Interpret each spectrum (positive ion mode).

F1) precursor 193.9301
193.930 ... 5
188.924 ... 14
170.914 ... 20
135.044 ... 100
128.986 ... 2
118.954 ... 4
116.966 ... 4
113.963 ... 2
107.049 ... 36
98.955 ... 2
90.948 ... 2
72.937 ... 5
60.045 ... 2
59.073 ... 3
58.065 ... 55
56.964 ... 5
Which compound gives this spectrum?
Unknown. Retention time: 54 s.

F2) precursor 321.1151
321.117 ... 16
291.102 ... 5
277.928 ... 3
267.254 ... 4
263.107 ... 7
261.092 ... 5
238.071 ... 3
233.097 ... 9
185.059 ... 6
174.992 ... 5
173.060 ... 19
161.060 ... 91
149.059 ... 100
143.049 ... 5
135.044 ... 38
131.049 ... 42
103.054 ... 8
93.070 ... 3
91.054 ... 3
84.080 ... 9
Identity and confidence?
Possibly a dimer of the ion at 161.060. By mass alone: 103.054 C8H7+, 84.080 C5H10N+. Retention time: 54 s.

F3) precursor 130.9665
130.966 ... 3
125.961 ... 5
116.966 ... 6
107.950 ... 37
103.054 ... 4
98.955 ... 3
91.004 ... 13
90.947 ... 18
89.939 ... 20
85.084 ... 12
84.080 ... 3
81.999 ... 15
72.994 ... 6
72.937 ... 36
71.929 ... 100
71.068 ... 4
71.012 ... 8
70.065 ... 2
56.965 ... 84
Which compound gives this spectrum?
Reads as inorganic or metal-containing ion. Retention time: 55 s.

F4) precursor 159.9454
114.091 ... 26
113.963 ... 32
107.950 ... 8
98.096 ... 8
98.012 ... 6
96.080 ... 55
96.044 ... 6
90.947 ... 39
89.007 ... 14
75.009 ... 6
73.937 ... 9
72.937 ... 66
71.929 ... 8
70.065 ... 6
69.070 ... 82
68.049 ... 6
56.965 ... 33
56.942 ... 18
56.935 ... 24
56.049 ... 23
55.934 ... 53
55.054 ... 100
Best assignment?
Likely iron adduct ion: FeC3H4O4+. Retention time: 55 s.

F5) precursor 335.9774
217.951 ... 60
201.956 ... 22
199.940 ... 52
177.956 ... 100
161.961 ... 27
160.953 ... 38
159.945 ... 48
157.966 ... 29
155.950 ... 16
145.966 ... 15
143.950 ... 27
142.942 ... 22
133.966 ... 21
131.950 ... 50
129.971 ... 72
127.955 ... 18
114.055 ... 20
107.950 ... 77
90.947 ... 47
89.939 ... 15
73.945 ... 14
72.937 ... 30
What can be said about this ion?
Reads as inorganic or metal-containing ion. Retention time: 56 s.

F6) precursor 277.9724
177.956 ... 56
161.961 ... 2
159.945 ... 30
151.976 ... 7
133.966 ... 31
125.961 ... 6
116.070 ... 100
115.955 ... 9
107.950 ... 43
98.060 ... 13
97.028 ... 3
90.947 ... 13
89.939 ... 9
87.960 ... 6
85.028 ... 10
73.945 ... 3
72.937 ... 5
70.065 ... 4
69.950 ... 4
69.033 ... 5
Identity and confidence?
Reads as inorganic or metal-containing ion. Retention time: 57 s.

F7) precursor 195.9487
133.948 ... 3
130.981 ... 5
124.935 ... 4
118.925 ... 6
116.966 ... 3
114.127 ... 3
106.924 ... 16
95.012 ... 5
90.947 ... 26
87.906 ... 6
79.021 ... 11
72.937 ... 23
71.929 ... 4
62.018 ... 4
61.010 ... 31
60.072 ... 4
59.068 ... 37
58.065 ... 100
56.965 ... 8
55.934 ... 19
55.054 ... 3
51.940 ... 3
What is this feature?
Reads as inorganic or metal-containing ion. A better scan would help confirm this. Retention time: 57 s.

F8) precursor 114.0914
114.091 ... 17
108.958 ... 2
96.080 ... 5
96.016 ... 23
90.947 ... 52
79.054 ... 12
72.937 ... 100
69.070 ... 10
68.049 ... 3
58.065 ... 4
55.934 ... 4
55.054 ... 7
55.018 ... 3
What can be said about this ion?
Composition C6H12NO+; not identified further. Much of the strong signal is not assigned to this ion. Retention time: 57 s.

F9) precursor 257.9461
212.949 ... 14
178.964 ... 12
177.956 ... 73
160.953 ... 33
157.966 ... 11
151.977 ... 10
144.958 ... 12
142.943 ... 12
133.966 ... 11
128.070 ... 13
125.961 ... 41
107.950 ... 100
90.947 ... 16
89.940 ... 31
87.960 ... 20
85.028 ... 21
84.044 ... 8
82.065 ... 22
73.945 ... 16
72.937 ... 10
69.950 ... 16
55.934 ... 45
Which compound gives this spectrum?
Reads as inorganic or metal-containing ion. Retention time: 58 s.

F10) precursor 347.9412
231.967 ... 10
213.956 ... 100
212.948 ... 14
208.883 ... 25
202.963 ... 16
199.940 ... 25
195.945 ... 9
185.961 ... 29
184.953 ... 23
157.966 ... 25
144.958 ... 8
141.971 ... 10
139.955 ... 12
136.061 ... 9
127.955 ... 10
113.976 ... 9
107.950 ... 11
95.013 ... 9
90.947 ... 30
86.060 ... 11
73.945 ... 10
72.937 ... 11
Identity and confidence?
Reads as inorganic or metal-containing ion. Retention time: 58 s.

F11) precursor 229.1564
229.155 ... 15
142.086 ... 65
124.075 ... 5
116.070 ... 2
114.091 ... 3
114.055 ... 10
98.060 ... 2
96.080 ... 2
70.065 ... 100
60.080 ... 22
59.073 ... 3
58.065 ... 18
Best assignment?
No confident match or formula. Retention time: 59 s.

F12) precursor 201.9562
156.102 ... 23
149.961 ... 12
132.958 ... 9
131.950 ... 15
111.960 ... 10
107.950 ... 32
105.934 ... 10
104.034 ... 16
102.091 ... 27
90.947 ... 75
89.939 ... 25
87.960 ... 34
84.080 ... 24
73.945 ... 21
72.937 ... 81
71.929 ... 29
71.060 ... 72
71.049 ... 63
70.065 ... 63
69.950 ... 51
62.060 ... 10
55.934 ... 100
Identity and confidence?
Reads as inorganic or metal-containing ion. Retention time: 60 s.

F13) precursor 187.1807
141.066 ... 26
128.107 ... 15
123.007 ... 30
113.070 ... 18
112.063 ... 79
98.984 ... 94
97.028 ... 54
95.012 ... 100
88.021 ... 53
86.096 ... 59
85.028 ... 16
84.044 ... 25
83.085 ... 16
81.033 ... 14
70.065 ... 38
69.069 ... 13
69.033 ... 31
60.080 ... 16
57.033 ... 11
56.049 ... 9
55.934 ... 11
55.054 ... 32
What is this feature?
Ion formula probably C10H23N2O+. The call may need more than this one scan. Much of the strong signal is not assigned to this ion. Retention time: 60 s.

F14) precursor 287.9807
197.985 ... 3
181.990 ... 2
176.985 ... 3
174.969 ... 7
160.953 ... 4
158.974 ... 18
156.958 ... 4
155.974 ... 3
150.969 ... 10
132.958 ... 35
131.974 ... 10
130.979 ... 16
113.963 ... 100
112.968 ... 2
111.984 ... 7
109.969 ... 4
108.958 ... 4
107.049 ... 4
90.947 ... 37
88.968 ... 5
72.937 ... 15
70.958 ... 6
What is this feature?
Reads as inorganic or metal-containing ion. Retention time: 60 s.

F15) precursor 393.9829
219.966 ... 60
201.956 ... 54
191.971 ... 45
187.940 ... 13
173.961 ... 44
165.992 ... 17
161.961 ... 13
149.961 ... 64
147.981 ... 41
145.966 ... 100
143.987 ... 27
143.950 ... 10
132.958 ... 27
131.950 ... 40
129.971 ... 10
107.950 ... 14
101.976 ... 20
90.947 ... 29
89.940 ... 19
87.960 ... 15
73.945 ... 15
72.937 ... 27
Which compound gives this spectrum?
Reads as inorganic or metal-containing ion. Retention time: 61 s.

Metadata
Organism: Piper nigrum
Preparation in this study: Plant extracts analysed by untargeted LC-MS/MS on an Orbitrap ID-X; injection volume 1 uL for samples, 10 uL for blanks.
This injection: method: Orbitrap ID-X, LC-MS/MS
Dataset: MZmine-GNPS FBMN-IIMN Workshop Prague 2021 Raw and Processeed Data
